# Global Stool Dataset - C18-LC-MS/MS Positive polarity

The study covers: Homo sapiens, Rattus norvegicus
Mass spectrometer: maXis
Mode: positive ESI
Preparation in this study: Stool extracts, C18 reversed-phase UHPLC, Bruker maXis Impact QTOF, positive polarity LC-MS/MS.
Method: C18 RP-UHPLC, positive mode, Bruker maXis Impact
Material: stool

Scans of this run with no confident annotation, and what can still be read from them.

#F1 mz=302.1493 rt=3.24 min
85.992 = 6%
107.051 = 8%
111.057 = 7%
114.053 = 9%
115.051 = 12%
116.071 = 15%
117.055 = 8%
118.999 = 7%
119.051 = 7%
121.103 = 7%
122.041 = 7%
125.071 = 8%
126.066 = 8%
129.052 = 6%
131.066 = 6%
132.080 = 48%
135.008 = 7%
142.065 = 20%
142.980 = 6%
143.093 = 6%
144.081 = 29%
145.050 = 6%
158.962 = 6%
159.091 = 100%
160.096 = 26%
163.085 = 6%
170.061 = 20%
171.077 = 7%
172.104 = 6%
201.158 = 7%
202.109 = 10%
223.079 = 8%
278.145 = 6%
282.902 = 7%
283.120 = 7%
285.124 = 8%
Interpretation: [M+H]+ of C16H19N3O3; a weak lead is trp-pro, NC(Cc1c[nH]c2ccccc12)C(=O)N1CCCC1C(=O)O or something close to it. Likely class: Carboxylic acids and derivatives.
Annotated peaks: 115.051 = C4H7N2O2+ | 116.071 = C5H10NO2+ | 125.071 = C6H9N2O+ | 126.066 = C5H8N3O+ | 132.080 = C9H10N+ | 142.065 = C10H8N+ | 144.081 = C10H10N+ | 159.091 = C10H11N2+ | 170.061 = C11H8NO+ | 285.124 = C16H17N2O3+
Structure candidates for C16H19N3O3 [M+H]+, most likely first: trp-pro, NC(Cc1c[nH]c2ccccc12)C(=O)N1CCCC1C(=O)O: 0.51 | none of these: 0.49

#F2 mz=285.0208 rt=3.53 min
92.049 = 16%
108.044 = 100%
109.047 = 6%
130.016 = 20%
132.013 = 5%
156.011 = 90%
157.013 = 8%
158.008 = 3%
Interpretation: [M+H]+ of C10H9ClN4O2S, probably Sulfachloropyridazine, Nc1ccc(S(=O)(=O)Nc2ccc(Cl)nn2)cc1. Likely class: Benzene and substituted derivatives.
Annotated peaks: 92.049 = C6H6N+ from *c1ccc(N)cc1 | 108.044 = C6H6NO+ | 130.016 = C4H5ClN3+ from *Nc1ccc(Cl)nn1 | 156.011 = C6H6NO2S+ from *S(=O)(=O)c1ccc(N)cc1
Structure candidates for C10H9ClN4O2S [M+H]+, most likely first: Sulfachloropyridazine, Nc1ccc(S(=O)(=O)Nc2ccc(Cl)nn2)cc1: 0.90 | Sulfaclozine, Nc1ccc(S(=O)(=O)Nc2cncc(Cl)n2)cc1: 0.04 | none of these: 0.06

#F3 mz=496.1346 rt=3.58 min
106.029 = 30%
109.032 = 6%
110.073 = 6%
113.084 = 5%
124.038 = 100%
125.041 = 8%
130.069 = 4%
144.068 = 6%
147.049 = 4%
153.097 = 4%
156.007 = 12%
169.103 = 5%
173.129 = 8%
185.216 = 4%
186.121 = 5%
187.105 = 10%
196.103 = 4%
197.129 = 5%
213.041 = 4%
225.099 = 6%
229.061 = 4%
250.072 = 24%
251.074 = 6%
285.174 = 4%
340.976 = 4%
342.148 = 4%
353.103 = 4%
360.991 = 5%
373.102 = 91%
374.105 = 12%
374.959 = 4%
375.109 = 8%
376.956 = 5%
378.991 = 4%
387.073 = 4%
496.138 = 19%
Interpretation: Tentative composition C24H22N3O9+.
Annotated peaks: 106.029 = C6H4NO+ | 124.038 = C6H6NO2+ | 229.061 = C12H9N2O3+ | 250.072 = C15H10N2O2+• | 342.148 = C23H20NO2+ | 373.102 = C18H17N2O7+ | 496.138 = C24H22N3O9+ (precursor)
Structure candidates for C24H21N3O9 [M+H]+, most likely first: O=C(OCC1OC(OC(=O)c2cccnc2)C(O)C(OC(=O)c2cccnc2)C1O)c1cccnc1: 0.23 | O=C(OC1C(O)C(O)C(O)C(OC(=O)c2cccnc2)C1OC(=O)c1cccnc1)c1cccnc1: 0.05 | O=C(OC1C(O)C(O)C(OC(=O)c2cccnc2)C(OC(=O)c2cccnc2)C1O)c1cccnc1: 0.04 | none of these: 0.68

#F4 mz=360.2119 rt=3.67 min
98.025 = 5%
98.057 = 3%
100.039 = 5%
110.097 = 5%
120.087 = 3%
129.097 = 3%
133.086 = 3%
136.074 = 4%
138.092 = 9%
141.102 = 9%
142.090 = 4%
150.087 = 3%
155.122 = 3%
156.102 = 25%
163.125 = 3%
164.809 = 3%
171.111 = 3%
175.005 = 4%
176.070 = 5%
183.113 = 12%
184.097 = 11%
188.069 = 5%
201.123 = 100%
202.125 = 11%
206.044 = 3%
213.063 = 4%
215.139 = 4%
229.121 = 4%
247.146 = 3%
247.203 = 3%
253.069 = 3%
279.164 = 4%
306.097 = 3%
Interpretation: Tentative composition C16H30N3O6+. A better scan would help confirm this.
Annotated peaks: 100.039 = C4H6NO2+ | 138.092 = C8H12NO+ | 141.102 = C7H13N2O+ | 156.102 = C8H14NO2+ | 176.070 = C10H10NO2+ | 183.113 = C9H15N2O2+ | 184.097 = C9H14NO3+ | 188.069 = C11H10NO2+ | 201.123 = C9H17N2O3+ | 215.139 = C10H19N2O3+

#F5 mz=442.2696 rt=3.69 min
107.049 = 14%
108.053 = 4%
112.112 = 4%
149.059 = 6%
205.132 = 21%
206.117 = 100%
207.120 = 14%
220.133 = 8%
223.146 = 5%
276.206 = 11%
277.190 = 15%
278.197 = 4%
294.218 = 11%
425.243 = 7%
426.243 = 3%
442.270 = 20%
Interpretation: C25H36N3O4+; most likely C25H35N3O4 as [M+H]+. No structure assigned. Likely class: Phenols.
Annotated peaks: 107.049 = C7H7O+ | 112.112 = C7H14N+ | 149.059 = C9H9O2+ | 205.132 = C12H17N2O+ | 206.117 = C12H16NO2+ | 220.133 = C13H18NO2+ | 276.206 = C16H26N3O+ | 277.190 = C16H25N2O2+ | 425.243 = C25H33N2O4+ | 442.270 = C25H36N3O4+ (precursor)
Structure candidates for C25H35N3O4 [M+H]+, most likely first: NCCCCN(CCCNC(=O)CCc1ccc(O)cc1)C(=O)CCc1ccc(O)cc1 (in silico): 0.11 | O=C(CCc1ccc(O)cc1)NCCCCNCCCNC(=O)CCc1ccc(O)cc1 (in silico): 0.05 | none of these: 0.84

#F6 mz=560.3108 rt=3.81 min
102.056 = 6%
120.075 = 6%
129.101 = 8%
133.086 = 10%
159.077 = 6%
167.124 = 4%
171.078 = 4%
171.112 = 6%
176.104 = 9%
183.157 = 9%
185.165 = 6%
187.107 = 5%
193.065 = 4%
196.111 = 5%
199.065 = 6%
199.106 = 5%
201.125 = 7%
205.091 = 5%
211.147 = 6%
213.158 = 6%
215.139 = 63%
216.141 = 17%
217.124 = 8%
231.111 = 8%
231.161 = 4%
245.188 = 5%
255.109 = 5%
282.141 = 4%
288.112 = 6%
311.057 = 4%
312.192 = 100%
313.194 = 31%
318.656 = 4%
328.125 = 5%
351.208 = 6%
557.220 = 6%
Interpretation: C28H42N5O7+; most likely C28H41N5O7 as [M+H]+. No structure assigned. A better scan would help confirm this.
Annotated peaks: 129.101 = C6H13N2O+ | 159.077 = C6H11N2O3+ | 171.112 = C8H15N2O2+ | 185.165 = C10H21N2O+ | 187.107 = C8H15N2O3+ | 193.065 = C14H9O+ | 196.111 = C14H14N+ | 205.091 = C6H13N4O4+ | 211.147 = C16H19+ | 215.139 = C10H19N2O3+ | 282.141 = C8H20N5O6+ | 288.112 = C18H14N3O+ | 312.192 = C15H26N3O4+ | 328.125 = C12H18N5O6+
Structure candidates for C28H41N5O7 [M+H]+, most likely first: CC(C)C(NC(=O)C1CCCN1C(=O)C1CCCN1C(=O)C(NC(=O)C(N)Cc1ccccc1)C(C)O)C(=O)O (in silico): 0.16 | none of these: 0.84

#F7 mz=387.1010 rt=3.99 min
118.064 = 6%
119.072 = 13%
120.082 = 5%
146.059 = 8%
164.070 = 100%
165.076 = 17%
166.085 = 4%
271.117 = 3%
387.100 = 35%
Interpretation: Tentatively O=C(O)Cc1ccc(CCOc2ccc(CC3SC(=O)NC3=O)cc2)nc1 (C19H18N2O5S, [M+H]+). Likely class: Phenol ethers.
Annotated peaks: 118.064 = C8H8N+ | 119.072 = C8H9N+• | 146.059 = C9H8NO+ | 164.070 = C9H10NO2+ | 387.100 = C19H19N2O5S+ (precursor)
Structure candidates for C19H18N2O5S [M+H]+, most likely first: O=C(O)Cc1ccc(CCOc2ccc(CC3SC(=O)NC3=O)cc2)nc1: 0.62 | none of these: 0.38

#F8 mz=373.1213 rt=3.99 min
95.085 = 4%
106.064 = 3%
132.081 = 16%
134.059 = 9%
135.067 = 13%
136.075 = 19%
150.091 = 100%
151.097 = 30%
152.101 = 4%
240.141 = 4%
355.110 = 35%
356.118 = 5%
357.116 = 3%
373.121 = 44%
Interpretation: [M+H]+ of C19H20N2O4S, probably Hydroxypioglitazone, CC(O)c1ccc(CCOc2ccc(CC3SC(=O)NC3=O)cc2)nc1. Likely class: Phenol ethers.
Annotated peaks: 132.081 = C9H10N+ | 134.059 = C8H8NO+ | 135.067 = C8H9NO+• | 136.075 = C8H10NO+ from *Cc1ccc(C(C)O)cn1 | 150.091 = C9H12NO+ from *CCc1ccc(C(C)O)cn1 | 355.110 = C19H19N2O3S+ | 373.121 = C19H21N2O4S+ (precursor)
Structure candidates for C19H20N2O4S [M+H]+, most likely first: Hydroxypioglitazone, CC(O)c1ccc(CCOc2ccc(CC3SC(=O)NC3=O)cc2)nc1: 0.80 | CCc1ccc(C(O)COc2ccc(CC3SC(=O)NC3=O)cc2)nc1: 0.06 | none of these: 0.14

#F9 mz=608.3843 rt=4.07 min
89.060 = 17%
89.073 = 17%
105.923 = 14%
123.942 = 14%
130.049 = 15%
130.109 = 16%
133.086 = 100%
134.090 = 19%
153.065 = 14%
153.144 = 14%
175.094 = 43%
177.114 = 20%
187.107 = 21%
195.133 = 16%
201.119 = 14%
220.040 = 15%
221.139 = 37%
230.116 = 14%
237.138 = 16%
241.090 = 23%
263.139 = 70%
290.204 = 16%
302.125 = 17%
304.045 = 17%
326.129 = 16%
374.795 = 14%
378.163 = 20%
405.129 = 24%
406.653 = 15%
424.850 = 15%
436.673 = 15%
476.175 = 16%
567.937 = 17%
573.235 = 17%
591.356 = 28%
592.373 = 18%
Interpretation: The ion is C26H58NO14+. A better scan would help confirm this. Some main peaks are unassigned, so the spectrum may be mixed.

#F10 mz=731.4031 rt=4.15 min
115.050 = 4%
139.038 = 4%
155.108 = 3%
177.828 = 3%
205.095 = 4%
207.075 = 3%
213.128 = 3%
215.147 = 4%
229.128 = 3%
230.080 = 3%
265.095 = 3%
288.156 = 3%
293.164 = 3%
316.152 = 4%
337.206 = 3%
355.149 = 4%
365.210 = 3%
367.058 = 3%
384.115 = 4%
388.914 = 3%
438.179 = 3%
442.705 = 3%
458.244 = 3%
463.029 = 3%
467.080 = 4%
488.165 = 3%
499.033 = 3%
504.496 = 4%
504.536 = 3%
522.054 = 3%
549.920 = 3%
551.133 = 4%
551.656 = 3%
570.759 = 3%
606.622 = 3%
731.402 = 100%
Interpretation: Tentative composition C31H64NaO17+. Another ion of the same compound would help confirm this.

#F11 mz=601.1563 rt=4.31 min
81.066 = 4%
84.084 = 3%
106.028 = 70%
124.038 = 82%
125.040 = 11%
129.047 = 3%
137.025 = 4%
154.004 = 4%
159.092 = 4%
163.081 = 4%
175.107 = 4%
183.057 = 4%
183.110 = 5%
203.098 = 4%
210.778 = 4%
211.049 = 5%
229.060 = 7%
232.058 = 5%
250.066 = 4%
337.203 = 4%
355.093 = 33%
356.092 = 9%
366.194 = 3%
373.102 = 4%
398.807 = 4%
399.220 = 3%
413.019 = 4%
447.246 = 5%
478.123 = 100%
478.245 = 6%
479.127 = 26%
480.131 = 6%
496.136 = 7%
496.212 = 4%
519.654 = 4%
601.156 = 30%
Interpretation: Likely Nicofuranose, O=C(OCC1OC(O)(COC(=O)c2cccnc2)C(OC(=O)c2cccnc2)C1OC(=O)c1cccnc1)c1cccnc1 or a close isomer (C30H24N4O10, [M+H]+). Likely class: Carboxylic acids and derivatives.
Annotated peaks: 106.028 = C6H4NO+ | 124.038 = C6H6NO2+ | 211.049 = C12H7N2O2+ | 229.060 = C12H9N2O3+ | 355.093 = C18H15N2O6+ | 356.092 = C22H14NO4+ | 478.123 = C24H20N3O8+ | 601.156 = C30H25N4O10+ (precursor)
Structure candidates for C30H24N4O10 [M+H]+, most likely first: Nicofuranose, O=C(OCC1OC(O)(COC(=O)c2cccnc2)C(OC(=O)c2cccnc2)C1OC(=O)c1cccnc1)c1cccnc1: 0.36 | O=C(OC1C(O)C(O)C(OC(=O)c2cccnc2)C(OC(=O)c2cccnc2)C1OC(=O)c1cccnc1)c1cccnc1: 0.08 | O=C(OCC1OC(OC(=O)c2cccnc2)C(OC(=O)c2cccnc2)C(OC(=O)c2cccnc2)C1O)c1cccnc1 (in silico): 0.03 | O=C(OCC1OC(OC(=O)c2cccnc2)C(O)C(OC(=O)c2cccnc2)C1OC(=O)c1cccnc1)c1cccnc1 (in silico): 0.03 | none of these: 0.50

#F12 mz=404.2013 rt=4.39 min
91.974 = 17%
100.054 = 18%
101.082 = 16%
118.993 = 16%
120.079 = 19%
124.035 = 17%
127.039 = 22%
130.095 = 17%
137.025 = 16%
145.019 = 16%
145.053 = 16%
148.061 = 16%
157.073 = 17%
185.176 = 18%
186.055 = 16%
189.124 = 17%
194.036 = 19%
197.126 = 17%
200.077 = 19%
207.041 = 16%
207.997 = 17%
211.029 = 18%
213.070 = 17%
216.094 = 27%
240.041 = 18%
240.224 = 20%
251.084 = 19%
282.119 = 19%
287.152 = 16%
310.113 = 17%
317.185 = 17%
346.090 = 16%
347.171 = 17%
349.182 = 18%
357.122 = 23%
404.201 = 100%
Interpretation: Likely calcium adduct ion: CaC17H36N2O4S+.

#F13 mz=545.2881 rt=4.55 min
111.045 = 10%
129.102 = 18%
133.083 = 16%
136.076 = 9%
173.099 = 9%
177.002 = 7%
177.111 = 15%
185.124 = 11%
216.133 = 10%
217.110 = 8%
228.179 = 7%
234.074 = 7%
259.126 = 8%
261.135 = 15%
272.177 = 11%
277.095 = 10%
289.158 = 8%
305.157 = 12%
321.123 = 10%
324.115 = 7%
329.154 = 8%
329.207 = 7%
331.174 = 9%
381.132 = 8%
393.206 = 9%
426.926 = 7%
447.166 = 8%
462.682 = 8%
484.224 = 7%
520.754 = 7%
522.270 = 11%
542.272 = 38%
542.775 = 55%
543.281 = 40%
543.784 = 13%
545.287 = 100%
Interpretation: Small ions: 136.076 C8H10NO+, 129.102 C6H13N2O+, 111.045 C6H7O2+.

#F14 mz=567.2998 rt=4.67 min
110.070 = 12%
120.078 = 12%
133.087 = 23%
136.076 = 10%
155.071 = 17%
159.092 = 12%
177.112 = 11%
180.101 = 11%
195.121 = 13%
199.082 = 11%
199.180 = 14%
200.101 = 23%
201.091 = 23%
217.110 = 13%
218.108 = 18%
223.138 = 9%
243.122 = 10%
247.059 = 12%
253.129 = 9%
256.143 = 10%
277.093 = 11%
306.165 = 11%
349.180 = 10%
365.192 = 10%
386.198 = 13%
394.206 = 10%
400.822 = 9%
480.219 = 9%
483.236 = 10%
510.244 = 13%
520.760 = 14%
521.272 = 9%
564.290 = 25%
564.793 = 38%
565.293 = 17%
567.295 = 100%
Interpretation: Small ions: 155.071 C8H11O3+, 136.076 C8H10NO+.

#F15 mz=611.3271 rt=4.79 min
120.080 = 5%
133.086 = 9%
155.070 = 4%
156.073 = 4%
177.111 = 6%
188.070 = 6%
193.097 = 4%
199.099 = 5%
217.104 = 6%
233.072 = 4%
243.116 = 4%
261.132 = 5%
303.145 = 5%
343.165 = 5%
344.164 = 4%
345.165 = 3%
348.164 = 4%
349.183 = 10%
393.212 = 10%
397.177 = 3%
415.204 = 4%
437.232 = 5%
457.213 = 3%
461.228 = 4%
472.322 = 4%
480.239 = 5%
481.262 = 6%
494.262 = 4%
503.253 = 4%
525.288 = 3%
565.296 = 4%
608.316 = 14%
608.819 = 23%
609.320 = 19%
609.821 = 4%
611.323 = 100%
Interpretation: Small ions: 155.070 C8H11O3+, 133.086 C6H13O3+, 120.080 C8H10N+.

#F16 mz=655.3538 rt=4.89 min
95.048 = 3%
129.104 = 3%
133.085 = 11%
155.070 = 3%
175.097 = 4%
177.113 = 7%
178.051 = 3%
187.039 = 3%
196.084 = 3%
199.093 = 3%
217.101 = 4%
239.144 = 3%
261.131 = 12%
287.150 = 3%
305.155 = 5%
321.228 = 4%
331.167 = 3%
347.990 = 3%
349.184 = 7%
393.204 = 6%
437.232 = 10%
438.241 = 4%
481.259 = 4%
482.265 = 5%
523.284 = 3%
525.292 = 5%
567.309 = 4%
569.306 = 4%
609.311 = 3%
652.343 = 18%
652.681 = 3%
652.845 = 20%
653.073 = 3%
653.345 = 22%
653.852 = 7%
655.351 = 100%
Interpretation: Neutral losses: C2H6O to 609.311. Small ions: 155.070 C8H11O3+.
